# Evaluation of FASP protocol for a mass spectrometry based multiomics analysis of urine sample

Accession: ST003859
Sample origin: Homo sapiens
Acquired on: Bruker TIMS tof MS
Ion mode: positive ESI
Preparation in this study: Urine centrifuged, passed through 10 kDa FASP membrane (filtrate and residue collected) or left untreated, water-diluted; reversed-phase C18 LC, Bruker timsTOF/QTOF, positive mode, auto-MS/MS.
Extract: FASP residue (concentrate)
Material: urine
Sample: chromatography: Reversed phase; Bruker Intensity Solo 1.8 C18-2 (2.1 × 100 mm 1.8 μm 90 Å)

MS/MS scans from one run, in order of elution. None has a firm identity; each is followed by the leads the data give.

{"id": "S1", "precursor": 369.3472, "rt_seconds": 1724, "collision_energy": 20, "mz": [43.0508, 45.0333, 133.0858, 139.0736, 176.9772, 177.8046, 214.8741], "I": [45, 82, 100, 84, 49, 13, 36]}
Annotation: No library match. No confident formula. By mass alone: 133.0858 C6H13O3+, 45.0333 C2H5O+. Often a marker: 133.0858 (polyethylene glycol unit); isomers are possible.

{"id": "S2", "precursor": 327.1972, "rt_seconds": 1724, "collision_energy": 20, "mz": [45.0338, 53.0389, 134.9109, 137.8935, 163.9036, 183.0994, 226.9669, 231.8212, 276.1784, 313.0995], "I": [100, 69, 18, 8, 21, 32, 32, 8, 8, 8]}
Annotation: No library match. No confident formula. By mass alone: 53.0389 C4H5+, 45.0338 C2H5O+.

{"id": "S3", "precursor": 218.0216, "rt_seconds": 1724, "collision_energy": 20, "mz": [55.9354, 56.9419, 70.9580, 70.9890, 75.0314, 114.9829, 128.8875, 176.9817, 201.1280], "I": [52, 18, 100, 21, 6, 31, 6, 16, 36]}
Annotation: Likely inorganic or metal-containing ion. (p = 0.80)
